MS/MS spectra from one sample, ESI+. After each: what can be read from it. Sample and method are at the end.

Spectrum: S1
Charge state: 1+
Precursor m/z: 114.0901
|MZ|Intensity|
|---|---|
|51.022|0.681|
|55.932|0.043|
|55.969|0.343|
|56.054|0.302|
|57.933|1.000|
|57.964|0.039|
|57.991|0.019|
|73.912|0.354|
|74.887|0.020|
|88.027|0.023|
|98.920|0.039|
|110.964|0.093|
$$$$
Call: Best ion formula, uncertain: C6H12NO+. Much of the strong signal is not assigned to this ion. RT = 19.9 min

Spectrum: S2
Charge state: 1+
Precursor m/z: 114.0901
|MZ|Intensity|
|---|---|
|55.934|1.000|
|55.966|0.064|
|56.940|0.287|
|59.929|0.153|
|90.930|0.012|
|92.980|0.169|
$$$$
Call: Likely inorganic or metal-containing ion. Estimated probability 0.80. RT = 19.8 min

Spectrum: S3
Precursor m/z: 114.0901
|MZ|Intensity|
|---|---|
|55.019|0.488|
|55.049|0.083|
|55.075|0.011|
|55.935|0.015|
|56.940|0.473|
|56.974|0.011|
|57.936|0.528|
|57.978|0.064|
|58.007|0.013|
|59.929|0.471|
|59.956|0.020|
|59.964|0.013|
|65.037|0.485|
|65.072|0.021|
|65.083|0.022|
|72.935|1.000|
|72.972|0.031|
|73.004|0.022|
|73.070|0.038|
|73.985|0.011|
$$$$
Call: Best ion formula, uncertain: C6H12NO+. A better scan would help confirm this. Much of the strong signal is not assigned to this ion. RT = 20.0 min

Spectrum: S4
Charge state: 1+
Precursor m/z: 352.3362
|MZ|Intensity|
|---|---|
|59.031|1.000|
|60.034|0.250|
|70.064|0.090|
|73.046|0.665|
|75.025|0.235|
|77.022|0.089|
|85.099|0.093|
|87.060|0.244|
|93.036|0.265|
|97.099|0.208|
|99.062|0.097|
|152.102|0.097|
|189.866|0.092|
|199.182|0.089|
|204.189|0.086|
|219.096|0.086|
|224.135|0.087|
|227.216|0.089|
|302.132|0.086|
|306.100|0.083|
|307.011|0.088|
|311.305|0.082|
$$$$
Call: Small ions: 97.099 C7H13+, 77.022 C2H5O3+, 70.064 C4H8N+. RT = 19.9 min

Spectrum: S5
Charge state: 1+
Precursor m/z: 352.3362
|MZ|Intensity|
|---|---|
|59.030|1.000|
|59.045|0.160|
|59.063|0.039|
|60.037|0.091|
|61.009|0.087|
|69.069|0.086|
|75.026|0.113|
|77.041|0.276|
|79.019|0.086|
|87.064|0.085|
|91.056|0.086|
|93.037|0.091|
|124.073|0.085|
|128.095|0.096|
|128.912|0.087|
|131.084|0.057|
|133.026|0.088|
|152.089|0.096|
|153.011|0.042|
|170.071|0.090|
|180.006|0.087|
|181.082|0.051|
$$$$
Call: Small ions: 131.084 C10H11+, 69.069 C5H9+. RT = 20.0 min

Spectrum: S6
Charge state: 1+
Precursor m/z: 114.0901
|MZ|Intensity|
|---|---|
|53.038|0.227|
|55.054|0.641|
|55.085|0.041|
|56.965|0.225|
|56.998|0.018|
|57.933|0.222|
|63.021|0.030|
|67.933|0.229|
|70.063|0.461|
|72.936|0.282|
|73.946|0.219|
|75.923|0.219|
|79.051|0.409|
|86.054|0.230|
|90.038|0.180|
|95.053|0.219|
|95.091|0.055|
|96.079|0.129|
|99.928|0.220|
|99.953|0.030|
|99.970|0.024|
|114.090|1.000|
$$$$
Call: C6H12NO+; most likely C6H11NO as [M+H]+. No structure assigned. Much of the strong signal is not assigned to this ion. RT = 20.1 min

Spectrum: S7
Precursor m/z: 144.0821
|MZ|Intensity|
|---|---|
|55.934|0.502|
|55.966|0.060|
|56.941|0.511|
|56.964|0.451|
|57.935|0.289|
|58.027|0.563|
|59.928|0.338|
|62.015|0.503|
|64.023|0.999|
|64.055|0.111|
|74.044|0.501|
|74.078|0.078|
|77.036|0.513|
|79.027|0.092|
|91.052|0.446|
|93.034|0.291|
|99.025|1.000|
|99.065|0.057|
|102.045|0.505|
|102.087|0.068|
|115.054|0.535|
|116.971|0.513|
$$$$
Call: Neutral losses: C2H7N to 99.025. Small ions: 115.054 C9H7+. RT = 19.8 min

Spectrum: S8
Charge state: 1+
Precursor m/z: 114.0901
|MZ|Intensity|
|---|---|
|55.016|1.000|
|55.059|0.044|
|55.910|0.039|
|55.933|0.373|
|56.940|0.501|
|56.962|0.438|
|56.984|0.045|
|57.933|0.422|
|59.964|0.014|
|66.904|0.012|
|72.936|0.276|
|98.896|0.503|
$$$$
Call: Best ion formula, uncertain: C6H12NO+. Much of the strong signal is not assigned to this ion. RT = 20.1 min

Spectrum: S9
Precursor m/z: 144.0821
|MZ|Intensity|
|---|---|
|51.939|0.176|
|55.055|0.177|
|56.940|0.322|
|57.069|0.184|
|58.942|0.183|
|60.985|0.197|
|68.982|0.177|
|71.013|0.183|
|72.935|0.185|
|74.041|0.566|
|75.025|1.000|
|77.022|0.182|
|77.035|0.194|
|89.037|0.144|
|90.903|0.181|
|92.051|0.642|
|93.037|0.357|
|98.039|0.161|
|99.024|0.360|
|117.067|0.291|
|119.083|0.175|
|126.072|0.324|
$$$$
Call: Neutral losses: H2O to 126.072, C2H7N to 99.024, C2H6O to 98.039. Small ions: 57.069 C4H9+. RT = 19.8 min

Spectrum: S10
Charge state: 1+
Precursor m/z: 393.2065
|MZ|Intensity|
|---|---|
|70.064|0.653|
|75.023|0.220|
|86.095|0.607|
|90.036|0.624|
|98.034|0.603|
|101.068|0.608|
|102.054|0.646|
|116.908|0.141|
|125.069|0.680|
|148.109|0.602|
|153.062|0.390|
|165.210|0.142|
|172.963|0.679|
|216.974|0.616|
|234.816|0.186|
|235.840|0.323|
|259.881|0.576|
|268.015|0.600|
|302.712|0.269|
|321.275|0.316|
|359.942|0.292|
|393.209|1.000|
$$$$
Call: Small ions: 102.054 C4H8NO2+, 70.064 C4H8N+. RT = 20.0 min

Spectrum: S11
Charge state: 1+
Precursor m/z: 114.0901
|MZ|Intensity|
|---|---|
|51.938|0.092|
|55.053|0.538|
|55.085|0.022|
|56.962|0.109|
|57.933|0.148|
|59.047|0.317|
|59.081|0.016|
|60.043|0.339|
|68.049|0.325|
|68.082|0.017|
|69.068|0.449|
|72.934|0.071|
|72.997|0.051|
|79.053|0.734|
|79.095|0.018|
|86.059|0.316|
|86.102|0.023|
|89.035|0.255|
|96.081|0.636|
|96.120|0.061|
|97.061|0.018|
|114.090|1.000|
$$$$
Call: C6H12NO+; most likely C6H11NO as [M+H]+. No structure assigned. Estimated probability 0.84. RT = 19.8 min.
Ranked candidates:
  0.24 Caprolactam, OC1=NCCCCC1 as [M+H]+
  0.04 Leucine, CC(C)CC(N)C(=O)O as [M+H-H2O]+
  0.72 something else
Fragment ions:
  55.053 C4H7+ (C2H5NO lost)
  60.043 C2H6NO+ (C4H6 lost)
  68.049 C4H6N+ (C2H6O lost)
  69.068 C5H9+ (CH3NO lost)
  79.053 C6H7+ (H2O + NH3 lost)
  86.059 C4H8NO+ (C2H4 lost)
  114.090 C6H12NO+ (precursor)

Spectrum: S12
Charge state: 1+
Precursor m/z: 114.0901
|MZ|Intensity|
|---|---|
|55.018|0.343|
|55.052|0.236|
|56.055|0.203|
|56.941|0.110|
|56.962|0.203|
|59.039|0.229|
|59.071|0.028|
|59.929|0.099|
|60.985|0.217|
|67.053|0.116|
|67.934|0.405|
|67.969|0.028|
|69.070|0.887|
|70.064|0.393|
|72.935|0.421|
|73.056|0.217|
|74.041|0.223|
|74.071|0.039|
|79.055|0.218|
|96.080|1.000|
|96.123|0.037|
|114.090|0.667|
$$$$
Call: C6H12NO+; most likely C6H11NO as [M+H]+. No structure assigned. RT = 19.9 min

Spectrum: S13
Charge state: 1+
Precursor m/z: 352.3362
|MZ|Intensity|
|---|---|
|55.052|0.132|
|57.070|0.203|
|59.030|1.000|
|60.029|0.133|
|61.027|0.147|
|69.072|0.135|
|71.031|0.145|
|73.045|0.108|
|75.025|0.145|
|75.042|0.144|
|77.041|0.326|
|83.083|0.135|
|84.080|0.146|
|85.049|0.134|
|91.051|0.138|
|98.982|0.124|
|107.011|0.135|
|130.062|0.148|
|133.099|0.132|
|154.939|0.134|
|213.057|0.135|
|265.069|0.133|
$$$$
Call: Small ions: 133.099 C10H13+, 84.080 C5H10N+, 61.027 C2H5O2+, 57.070 C4H9+. RT = 19.8 min

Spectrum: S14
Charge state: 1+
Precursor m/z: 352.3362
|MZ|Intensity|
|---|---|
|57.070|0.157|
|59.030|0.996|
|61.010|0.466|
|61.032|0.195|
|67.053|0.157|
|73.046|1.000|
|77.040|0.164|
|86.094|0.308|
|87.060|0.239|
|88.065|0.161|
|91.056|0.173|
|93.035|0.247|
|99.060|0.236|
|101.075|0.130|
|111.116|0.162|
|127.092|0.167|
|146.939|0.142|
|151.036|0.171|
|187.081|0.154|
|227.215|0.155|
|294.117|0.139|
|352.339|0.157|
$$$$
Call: Small ions: 111.116 C8H15+, 67.053 C5H7+, 57.070 C4H9+. RT = 20.0 min

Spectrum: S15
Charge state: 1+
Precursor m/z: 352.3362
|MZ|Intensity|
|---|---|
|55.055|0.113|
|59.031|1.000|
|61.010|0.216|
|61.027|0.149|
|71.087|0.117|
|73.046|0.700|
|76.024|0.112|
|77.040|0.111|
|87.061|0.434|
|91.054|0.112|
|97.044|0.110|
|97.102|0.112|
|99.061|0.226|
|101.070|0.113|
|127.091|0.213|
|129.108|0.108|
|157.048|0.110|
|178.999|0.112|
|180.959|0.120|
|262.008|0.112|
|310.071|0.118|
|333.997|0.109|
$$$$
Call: Small ions: 101.070 C4H9N2O+, 91.054 C7H7+, 61.027 C2H5O2+, 55.055 C4H7+. RT = 19.8 min

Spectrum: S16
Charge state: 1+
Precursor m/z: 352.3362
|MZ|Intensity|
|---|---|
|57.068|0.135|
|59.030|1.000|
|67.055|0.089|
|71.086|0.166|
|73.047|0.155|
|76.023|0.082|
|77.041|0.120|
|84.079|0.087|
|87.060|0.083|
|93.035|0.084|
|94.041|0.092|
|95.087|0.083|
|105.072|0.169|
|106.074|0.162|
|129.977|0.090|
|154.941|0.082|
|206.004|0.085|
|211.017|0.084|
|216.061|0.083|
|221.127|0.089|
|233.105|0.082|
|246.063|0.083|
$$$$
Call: Small ions: 84.079 C5H10N+, 71.086 C5H11+, 57.068 C4H9+. RT = 19.7 min

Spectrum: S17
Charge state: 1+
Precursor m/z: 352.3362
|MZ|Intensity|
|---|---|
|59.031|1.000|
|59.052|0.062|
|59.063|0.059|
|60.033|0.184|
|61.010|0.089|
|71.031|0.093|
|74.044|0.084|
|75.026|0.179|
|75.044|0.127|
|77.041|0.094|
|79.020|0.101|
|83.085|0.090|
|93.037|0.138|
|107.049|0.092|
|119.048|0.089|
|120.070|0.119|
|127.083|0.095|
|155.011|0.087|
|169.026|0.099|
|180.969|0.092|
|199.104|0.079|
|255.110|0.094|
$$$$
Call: Small ions: 107.049 C7H7O+, 83.085 C6H11+, 75.044 C3H7O2+. RT = 19.7 min

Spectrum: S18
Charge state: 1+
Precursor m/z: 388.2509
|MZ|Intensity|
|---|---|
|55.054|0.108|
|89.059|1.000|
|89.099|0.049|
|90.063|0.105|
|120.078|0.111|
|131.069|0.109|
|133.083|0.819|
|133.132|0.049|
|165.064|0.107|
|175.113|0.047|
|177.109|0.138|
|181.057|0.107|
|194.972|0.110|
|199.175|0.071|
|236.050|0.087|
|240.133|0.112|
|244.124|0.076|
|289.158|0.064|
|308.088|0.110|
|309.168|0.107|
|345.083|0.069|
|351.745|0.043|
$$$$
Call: [M+NH4]+ of C16H34O9, probably Octaethylene glycol, OCCOCCOCCOCCOCCOCCOCCOCCO. RT = 19.9 min

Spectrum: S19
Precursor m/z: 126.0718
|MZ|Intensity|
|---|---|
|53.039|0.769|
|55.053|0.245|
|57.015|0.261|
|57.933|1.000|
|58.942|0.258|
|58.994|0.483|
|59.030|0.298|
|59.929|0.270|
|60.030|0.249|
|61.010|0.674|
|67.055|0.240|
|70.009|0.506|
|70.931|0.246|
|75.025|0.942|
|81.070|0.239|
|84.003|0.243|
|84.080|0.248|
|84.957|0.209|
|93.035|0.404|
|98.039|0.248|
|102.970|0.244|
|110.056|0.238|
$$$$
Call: Likely inorganic or metal-containing ion. A better scan would help confirm this. Estimated probability 0.76. RT = 20.1 min

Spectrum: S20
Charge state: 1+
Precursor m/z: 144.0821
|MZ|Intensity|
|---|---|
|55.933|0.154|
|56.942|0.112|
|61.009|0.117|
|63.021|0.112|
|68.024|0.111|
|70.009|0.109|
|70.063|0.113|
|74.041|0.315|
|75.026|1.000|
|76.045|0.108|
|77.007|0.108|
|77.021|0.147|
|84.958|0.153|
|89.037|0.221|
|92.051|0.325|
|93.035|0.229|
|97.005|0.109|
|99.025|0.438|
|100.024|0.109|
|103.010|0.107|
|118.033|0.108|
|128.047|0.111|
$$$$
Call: Neutral losses: C2H7N to 99.025. RT = 19.7 min

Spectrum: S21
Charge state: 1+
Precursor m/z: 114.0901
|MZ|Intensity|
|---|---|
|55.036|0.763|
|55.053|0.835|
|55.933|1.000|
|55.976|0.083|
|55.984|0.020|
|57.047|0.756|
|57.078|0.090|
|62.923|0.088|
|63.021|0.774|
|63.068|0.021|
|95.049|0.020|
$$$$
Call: Best ion formula, uncertain: C6H12NO+. Much of the strong signal is not assigned to this ion. RT = 19.7 min

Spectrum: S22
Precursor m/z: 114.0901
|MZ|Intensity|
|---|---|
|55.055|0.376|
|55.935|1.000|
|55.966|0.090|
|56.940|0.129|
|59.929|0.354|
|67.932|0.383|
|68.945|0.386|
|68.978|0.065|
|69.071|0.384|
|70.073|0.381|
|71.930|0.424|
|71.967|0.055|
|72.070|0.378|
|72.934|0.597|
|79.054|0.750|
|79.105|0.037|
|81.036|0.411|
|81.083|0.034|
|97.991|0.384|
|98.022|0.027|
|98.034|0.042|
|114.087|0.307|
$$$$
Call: Best ion formula, uncertain: C6H12NO+. Much of the strong signal is not assigned to this ion. RT = 20.0 min

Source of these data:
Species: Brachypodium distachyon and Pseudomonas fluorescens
Acquired on: 6520 Quadrupole Time-of-Flight LC/MS
Study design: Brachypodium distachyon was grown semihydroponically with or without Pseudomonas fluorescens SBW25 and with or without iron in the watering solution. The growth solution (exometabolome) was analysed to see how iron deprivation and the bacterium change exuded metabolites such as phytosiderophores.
Strain: Bd21 and SBW25
Material: plant growth solution
Title: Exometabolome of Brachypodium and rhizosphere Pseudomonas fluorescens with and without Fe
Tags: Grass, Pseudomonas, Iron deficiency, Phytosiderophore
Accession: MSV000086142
